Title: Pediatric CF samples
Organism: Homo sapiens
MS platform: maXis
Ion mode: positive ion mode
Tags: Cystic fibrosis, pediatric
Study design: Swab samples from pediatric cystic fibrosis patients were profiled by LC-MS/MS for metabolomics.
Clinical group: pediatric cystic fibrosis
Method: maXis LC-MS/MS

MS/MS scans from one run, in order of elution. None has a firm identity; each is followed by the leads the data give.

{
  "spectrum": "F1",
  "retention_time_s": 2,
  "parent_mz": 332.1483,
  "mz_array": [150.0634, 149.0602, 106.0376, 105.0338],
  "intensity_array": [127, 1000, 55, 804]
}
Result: [M+NH4]+ of C18H18O5: Diethylene glycol dibenzoate, O=C(OCCOCCOC(=O)c1ccccc1)c1ccccc1. Likely class: Benzene and substituted derivatives. This scan alone may not settle the call. (p = 0.91).
Structure candidates for C18H18O5 [M+NH4]+, most likely first: Diethylene glycol dibenzoate, O=C(OCCOCCOC(=O)c1ccccc1)c1ccccc1, p=91%; not listed, p=9%
Fragment ions: 149.0602: C9H9O2+; 105.0338: C7H5O+ benzoyl

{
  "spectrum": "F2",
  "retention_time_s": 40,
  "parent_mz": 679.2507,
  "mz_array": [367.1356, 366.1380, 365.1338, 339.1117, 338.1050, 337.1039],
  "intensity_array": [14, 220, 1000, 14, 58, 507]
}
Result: Candidate ion formulas, none certain: C38H40NaO10+ (score 0.14, explains 100%).

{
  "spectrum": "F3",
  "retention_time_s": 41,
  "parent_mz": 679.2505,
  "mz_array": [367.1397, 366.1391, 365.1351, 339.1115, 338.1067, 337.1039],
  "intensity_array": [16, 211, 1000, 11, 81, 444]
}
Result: Candidate ion formulas, none certain: C26H44N2NaO17+ (score 0.11, explains 100%).

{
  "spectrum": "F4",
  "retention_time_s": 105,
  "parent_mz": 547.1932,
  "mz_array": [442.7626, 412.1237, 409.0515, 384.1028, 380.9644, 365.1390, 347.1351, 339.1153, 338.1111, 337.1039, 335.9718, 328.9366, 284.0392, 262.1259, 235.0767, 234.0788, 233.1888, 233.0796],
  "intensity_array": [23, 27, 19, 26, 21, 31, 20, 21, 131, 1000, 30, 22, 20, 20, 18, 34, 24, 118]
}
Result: Candidate ion formulas, none certain: C23H35N2O11S+ (score 0.18, explains 76%).

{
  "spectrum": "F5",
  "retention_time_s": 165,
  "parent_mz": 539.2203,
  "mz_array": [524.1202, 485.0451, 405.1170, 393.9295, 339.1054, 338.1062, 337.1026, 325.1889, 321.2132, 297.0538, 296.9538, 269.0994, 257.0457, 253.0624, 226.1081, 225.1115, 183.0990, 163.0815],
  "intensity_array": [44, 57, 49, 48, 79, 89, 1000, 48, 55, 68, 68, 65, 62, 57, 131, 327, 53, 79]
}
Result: Best ion formula, uncertain: C28H36NaO9+. (p = 0.78).
Fragment ions: 405.1170: C20H21O9+; 337.1026: C18H18NaO5+; 269.0994: C11H18NaO6+; 225.1115: C12H17O4+; 183.0990: C8H16NaO3+

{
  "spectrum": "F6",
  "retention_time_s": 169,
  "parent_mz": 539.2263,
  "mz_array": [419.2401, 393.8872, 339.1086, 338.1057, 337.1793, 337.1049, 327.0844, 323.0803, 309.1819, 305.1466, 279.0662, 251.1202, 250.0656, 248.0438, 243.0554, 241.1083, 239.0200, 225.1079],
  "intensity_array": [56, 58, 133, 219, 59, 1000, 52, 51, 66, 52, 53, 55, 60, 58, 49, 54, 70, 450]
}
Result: Best ion formula, uncertain: C28H36NaO9+. (p = 0.78).
Fragment ions: 337.1793: C22H25O3+; 309.1819: C19H26NaO2+; 225.1079: C10H18NaO4+

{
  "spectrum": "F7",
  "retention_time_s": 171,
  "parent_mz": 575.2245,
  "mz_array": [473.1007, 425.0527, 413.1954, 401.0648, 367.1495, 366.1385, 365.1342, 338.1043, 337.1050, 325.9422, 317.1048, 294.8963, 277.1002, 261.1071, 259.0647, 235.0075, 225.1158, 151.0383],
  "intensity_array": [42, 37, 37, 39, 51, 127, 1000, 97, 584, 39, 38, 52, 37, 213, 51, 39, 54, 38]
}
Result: Ion C31H36NaO9+, likely [M+Na]+ of C31H36O9; structure open. (p = 0.76).
Fragment ions: 367.1495: C20H24NaO5+; 365.1342: C20H22NaO5+

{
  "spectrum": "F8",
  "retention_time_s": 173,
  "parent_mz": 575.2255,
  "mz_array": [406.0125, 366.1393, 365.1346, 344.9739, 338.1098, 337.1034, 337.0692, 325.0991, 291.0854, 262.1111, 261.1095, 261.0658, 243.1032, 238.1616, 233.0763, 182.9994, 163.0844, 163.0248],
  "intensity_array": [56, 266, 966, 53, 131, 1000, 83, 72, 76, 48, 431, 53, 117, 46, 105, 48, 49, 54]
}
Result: Ion C31H36NaO9+, likely [M+Na]+ of C31H36O9; structure open. (p = 0.77).
Fragment ions: 365.1346: C20H22NaO5+; 338.1098: C18H19NaO5+•; 337.1034: C18H18NaO5+; 337.0692: C19H13O6+; 291.0854: C15H15O6+; 261.1095: C13H18NaO4+

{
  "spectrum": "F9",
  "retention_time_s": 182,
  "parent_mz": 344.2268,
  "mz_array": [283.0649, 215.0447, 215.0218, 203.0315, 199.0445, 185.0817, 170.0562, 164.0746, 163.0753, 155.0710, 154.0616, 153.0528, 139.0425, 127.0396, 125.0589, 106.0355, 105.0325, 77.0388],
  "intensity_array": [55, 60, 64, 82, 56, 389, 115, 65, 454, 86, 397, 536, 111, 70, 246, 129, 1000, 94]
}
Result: Tentatively heptaethylene glycol, OCCOCCOCCOCCOCCOCCOCCO (C14H30O8, [M+NH4]+). This scan alone may not settle the call. (p = 0.57).
Structure candidates for C14H30O8 [M+NH4]+, most likely first: heptaethylene glycol, OCCOCCOCCOCCOCCOCCOCCO, p=57%; not listed, p=43%
Fragment ions: 170.0562: C8H10O4+•; 163.0753: C10H11O2+; 154.0616: C8H10O3+•; 125.0589: C7H9O2+; 105.0325: C7H5O+; 77.0388: C6H5+

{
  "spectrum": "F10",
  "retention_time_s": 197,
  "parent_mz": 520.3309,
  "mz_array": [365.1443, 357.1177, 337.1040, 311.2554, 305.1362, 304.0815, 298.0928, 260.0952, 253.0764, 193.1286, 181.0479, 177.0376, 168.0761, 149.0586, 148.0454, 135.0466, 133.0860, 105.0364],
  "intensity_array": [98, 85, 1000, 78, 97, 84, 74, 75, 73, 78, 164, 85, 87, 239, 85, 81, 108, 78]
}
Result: Composition C22H50NO12+; not identified further. This scan alone may not settle the call. Some main peaks are unassigned, so the spectrum may be mixed.

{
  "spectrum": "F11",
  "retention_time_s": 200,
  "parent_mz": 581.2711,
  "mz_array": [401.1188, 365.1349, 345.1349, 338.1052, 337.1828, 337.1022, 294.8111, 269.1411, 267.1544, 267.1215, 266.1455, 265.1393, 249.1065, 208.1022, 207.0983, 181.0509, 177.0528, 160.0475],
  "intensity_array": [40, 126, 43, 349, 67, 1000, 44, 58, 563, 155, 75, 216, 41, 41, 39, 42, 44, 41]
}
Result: Ion C31H42NaO9+, likely [M+Na]+ of C31H42O9; structure open. This scan alone may not settle the call. (p = 0.70).
Fragment ions: 365.1349: C20H22NaO5+; 337.1022: C18H18NaO5+; 267.1215: C14H19O5+; 265.1393: C13H22NaO4+

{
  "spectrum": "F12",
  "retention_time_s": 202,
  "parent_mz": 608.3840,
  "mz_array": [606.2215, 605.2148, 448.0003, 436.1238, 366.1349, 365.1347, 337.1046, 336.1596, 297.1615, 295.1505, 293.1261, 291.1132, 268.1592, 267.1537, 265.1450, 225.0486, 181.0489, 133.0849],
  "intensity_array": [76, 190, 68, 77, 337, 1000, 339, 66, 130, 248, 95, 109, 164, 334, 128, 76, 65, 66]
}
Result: Best ion formula, uncertain: C26H58NO14+. The call may need more than this one scan. Some main peaks are unassigned, so the spectrum may be mixed.

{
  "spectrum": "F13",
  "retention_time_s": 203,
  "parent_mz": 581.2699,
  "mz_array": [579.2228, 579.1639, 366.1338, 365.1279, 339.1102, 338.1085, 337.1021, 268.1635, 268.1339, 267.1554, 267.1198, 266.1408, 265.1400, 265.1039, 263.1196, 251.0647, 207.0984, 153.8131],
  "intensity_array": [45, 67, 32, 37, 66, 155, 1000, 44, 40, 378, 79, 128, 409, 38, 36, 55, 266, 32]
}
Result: Ion C31H42NaO9+, likely [M+Na]+ of C31H42O9; structure open. This scan alone may not settle the call. (p = 0.72).
Fragment ions: 337.1021: C18H18NaO5+; 267.1554: C13H24NaO4+; 267.1198: C12H20NaO5+; 265.1400: C13H22NaO4+; 207.0984: C10H16NaO3+

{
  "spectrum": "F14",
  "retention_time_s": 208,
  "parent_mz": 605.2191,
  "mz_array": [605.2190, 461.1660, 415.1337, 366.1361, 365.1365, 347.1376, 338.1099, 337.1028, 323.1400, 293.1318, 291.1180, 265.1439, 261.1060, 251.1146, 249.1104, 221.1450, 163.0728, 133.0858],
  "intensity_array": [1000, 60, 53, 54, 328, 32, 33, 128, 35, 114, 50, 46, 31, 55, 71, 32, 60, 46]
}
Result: Tentatively Lyoniresinol 9'-glucoside, COc1cc(C2c3c(cc(OC)c(O)c3OC)CC(CO)C2COC2OC(CO)C(O)C(O)C2O)cc(OC)c1O or a related isomer (C28H38O13, [M+Na]+). (p = 0.57).
Structure candidates for C28H38O13 [M+Na]+, most likely first: Lyoniresinol 9'-glucoside, COc1cc(C2c3c(cc(OC)c(O)c3OC)CC(CO)C2COC2OC(CO)C(O)C(O)C2O)cc(OC)c1O, p=57%; not listed, p=43%
Fragment ions: 605.2190: C28H38NaO13+ precursor; 461.1660: C20H29O12+; 415.1337: C20H24NaO8+; 365.1365: C20H22NaO5+; 338.1099: C18H19NaO5+•; 337.1028: C18H18NaO5+; 293.1318: C23H17+; 291.1180: C14H20NaO5+; 265.1439: C15H21O4+; 249.1104: C14H17O4+; 163.0728: C8H12NaO2+; 133.0858: C6H13O3+

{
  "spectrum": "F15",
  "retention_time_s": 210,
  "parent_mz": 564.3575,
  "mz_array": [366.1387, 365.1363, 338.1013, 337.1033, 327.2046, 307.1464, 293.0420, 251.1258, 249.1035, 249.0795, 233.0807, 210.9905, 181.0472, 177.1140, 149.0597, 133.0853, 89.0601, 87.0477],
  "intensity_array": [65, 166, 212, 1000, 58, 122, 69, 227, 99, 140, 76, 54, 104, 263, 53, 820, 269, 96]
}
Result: Best ion formula, uncertain: C24H54NO13+.

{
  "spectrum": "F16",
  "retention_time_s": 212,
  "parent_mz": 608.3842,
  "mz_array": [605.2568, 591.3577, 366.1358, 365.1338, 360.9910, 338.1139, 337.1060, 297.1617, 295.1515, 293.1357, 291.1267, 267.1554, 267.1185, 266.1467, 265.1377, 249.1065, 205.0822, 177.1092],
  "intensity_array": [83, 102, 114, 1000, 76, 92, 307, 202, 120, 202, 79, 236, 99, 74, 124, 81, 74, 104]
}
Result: Best ion formula, uncertain: C26H58NO14+. This scan alone may not settle the call. Some main peaks are unassigned, so the spectrum may be mixed.

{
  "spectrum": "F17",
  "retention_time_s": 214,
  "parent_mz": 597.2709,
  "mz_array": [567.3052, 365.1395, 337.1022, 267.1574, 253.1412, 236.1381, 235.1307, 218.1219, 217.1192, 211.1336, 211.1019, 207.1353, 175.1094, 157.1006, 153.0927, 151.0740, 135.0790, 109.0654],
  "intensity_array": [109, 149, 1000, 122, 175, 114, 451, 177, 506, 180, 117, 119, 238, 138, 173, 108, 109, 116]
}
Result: Fragments with one fitting formula: 157.1006 C12H13+.

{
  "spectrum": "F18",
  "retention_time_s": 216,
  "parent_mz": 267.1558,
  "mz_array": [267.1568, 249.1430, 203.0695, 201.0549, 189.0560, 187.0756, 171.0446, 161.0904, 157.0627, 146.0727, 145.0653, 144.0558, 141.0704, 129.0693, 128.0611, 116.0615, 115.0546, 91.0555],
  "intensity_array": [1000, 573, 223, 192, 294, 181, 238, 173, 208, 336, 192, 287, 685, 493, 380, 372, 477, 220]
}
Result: Ion C13H24NaO4+, likely [M+Na]+ of C13H24O4; structure open.

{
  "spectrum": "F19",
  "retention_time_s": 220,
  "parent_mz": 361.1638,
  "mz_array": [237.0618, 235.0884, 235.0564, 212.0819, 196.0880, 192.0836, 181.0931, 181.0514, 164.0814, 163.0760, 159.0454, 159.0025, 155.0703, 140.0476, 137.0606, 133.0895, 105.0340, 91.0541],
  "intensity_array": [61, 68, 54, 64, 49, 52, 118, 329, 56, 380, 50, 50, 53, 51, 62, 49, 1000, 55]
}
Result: Best ion formula, uncertain: C20H25O6+. (p = 0.84).
Fragment ions: 155.0703: C8H11O3+; 105.0340: C7H5O+; 91.0541: C7H7+

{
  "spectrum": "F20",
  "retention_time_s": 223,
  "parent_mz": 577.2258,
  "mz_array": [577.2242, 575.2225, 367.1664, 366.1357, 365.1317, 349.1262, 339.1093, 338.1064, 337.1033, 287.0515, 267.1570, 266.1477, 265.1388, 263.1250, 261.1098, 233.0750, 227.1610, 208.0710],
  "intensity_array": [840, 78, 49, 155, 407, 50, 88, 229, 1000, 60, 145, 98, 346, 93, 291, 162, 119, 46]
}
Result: Tentatively Ssioriside, COc1cc(CC(CO)C(COC2OCC(O)C(O)C2O)Cc2cc(OC)c(O)c(OC)c2)cc(OC)c1O or a related isomer (C27H38O12, [M+Na]+). This ion alone may not settle the call. (p = 0.51).
Fragment ions: 337.1033: C18H18NaO5+; 287.0515: C13H12NaO6+; 263.1250: C13H20NaO4+; 261.1098: C13H18NaO4+; 227.1610: C11H24NaO3+

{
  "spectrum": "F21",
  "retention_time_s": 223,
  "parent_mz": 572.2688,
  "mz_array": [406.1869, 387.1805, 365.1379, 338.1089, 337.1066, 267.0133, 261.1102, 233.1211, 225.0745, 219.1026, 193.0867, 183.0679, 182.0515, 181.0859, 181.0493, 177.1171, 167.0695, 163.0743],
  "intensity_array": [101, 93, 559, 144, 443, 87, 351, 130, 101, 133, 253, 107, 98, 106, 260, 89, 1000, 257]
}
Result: Tentatively Ssioriside, COc1cc(CC(CO)C(COC2OCC(O)C(O)C2O)Cc2cc(OC)c(O)c(OC)c2)cc(OC)c1O or a related isomer (C27H38O12, [M+NH4]+). Likely class: Lignan glycosides. (p = 0.51).
Structure candidates for C27H38O12 [M+NH4]+, most likely first: Ssioriside, COc1cc(CC(CO)C(COC2OCC(O)C(O)C2O)Cc2cc(OC)c(O)c(OC)c2)cc(OC)c1O, p=37%; not listed, p=63%
Fragment ions: 406.1869: C21H28NO7+; 267.0133: C11H7O8+; 261.1102: C15H17O4+; 225.0745: C11H13O5+; 219.1026: C16H13N+•; 183.0679: C12H9NO+•; 181.0859: C10H13O3+; 181.0493: C9H9O4+; 167.0695: C9H11O3+; 163.0743: C10H11O2+

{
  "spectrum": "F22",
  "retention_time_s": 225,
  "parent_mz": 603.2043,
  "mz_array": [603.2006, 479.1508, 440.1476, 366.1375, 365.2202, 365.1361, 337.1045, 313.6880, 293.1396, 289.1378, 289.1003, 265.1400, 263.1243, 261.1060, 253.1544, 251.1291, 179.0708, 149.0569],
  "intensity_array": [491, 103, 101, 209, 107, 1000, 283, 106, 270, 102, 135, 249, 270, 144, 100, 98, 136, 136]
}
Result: Ion C28H36NaO13+, likely [M+Na]+ of C28H36O13; structure open. This scan alone may not settle the call. (p = 0.72).
Fragment ions: 603.2006: C28H36NaO13+ precursor; 289.1003: C23H13+; 265.1400: C13H22NaO4+; 263.1243: C13H20NaO4+; 253.1544: C16H22NaO+; 149.0569: C7H10NaO2+

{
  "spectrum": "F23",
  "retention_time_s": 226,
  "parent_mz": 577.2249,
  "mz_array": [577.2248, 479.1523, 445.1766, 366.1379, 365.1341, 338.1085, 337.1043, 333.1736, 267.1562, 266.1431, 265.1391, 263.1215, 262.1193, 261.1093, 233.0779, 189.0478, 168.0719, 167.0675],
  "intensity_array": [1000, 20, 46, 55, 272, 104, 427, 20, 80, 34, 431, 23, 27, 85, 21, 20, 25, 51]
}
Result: Tentatively Ssioriside, COc1cc(CC(CO)C(COC2OCC(O)C(O)C2O)Cc2cc(OC)c(O)c(OC)c2)cc(OC)c1O or a related isomer (C27H38O12, [M+Na]+). Likely class: Lignan glycosides. This ion alone may not settle the call. (p = 0.51).
Fragment ions: 577.2248: C27H38NaO12+ precursor; 365.1341: C20H22NaO5+; 337.1043: C18H18NaO5+; 267.1562: C13H24NaO4+; 265.1391: C13H22NaO4+; 261.1093: C13H18NaO4+; 233.0779: C11H14NaO4+; 167.0675: C7H12NaO3+

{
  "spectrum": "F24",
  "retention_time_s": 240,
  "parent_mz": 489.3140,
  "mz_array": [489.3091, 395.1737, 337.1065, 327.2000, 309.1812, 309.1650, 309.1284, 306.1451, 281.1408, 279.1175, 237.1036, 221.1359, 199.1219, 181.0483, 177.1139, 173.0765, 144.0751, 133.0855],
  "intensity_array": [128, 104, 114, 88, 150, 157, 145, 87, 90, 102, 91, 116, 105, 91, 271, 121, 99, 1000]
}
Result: Unassigned.

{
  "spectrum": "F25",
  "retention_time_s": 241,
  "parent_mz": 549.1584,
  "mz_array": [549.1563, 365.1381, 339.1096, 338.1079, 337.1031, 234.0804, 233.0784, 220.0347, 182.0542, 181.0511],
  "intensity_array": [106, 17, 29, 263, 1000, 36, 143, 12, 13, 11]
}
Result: Tentatively COc1cc(C(=O)OCC2OC(Oc3cc(OC)c(OC)c(OC)c3)C(O)C(O)C2O)cc(OC)c1O or a related isomer (C24H30O13, [M+Na]+). This ion alone may not settle the call. (p = 0.51).
Fragment ions: 549.1563: C24H30NaO13+ precursor; 337.1031: C18H18NaO5+; 233.0784: C11H14NaO4+
